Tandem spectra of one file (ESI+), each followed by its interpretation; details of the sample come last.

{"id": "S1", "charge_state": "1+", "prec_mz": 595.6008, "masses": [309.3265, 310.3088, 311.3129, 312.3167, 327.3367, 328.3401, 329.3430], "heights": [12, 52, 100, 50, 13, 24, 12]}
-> Best ion formula, uncertain: C38H77N2O2+. The selected precursor is its M+2 isotope peak. tR 3771 s.

{"id": "S2", "charge_state": "1+", "prec_mz": 593.5947, "masses": [309.3267, 310.3099, 311.3133, 327.3367, 328.3401, 593.5979], "heights": [28, 100, 11, 50, 6, 2], "assignment": ["C20H41N2+", "C20H40NO+", "", "C20H43N2O+", "", "C38H77N2O2+ precursor"]}
-> Likely CCCCCCCCCCCCCCCCCC(=O)NCCNC(=O)CCCCCCCCCCCCCCCCC or a close isomer (C38H76N2O2, [M+H]+). tR 3763 s.
Structure candidates for C38H76N2O2 [M+H]+, most likely first: CCCCCCCCCCCCCCCCCC(=O)NCCNC(=O)CCCCCCCCCCCCCCCCC: 0.75; none of these: 0.25

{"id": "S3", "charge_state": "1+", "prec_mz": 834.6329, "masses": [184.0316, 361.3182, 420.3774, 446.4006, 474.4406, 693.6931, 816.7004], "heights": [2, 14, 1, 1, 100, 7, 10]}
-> Best ion formula, uncertain: C49H89NO7P+. A better scan would help confirm this. tR 3795 s.

{"id": "S4", "charge_state": "1+", "prec_mz": 617.5830, "masses": [91.0539, 93.0695, 95.0852, 97.0645, 97.1008, 107.0852, 109.1010, 111.1167, 121.1010, 123.1166, 135.1167, 137.1323, 149.1324, 250.2527, 279.2678, 307.2991, 335.3304, 617.5848], "heights": [10, 39, 100, 31, 40, 38, 67, 18, 58, 34, 46, 11, 21, 11, 30, 25, 28, 89], "assignment": ["C7H7+", "C7H9+", "C7H11+", "C6H9O+", "C7H13+", "C8H11+", "C8H13+", "C8H15+", "C9H13+", "C9H15+", "C10H15+", "C10H17+", "C11H17+", "", "C19H35O+", "C21H39O+", "C23H43O+", "C41H77O3+ precursor"]}
-> Best ion formula, uncertain: C41H77O3+. A better scan would help confirm this. tR 3783 s.

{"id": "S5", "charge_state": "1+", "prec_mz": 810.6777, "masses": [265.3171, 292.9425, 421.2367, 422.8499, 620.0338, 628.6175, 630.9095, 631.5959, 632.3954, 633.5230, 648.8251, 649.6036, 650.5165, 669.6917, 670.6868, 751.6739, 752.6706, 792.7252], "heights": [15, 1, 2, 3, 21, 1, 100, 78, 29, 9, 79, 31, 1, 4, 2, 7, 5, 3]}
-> Ion formula C48H92NO8+; adduct and structure open. A better scan would help confirm this. Much of the strong signal is not assigned to this ion. tR 3762 s.

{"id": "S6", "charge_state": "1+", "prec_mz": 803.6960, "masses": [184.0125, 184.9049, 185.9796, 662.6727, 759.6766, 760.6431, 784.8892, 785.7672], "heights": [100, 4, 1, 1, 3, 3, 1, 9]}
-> Lipid SM 41:0;O2 (C46H95N2O6P, [M+H]+); chains and positions are not fixed. A better scan would help confirm this. tR 3787 s.

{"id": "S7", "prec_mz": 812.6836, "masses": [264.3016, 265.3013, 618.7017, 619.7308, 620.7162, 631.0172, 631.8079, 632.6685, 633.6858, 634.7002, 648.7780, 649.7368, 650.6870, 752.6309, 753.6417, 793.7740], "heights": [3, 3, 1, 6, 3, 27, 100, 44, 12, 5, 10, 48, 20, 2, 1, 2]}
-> Best ion formula, uncertain: C48H95NO6P+. This ion alone may not settle the call. Much of the strong signal is not assigned to this ion. tR 3768 s.

{"id": "S8", "charge_state": "1+", "prec_mz": 614.5688, "masses": [161.1764, 188.0836, 200.7650, 230.1593, 264.2682, 277.0516, 292.2989, 324.9353, 333.9233, 341.7250, 358.0696, 405.7694, 521.6578, 551.5957, 611.5986], "heights": [3, 4, 3, 3, 100, 3, 26, 3, 3, 3, 3, 3, 3, 7, 3], "assignment": ["", "", "", "", "C18H34N+", "", "C20H38N+", "", "", "", "", "", "", "", ""]}
-> Ion formula C37H76NO5+; adduct and structure open. A better scan would help confirm this. tR 3801 s.

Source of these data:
Organism or sample type: Homo sapiens
MS platform: LTQ Orbitrap Velos
Run details: method: lipidomics, positive mode; treatment: MERS-CoV expressing RFP infection; material: Calu-3 2B4 cells; time: 12 hours
Project: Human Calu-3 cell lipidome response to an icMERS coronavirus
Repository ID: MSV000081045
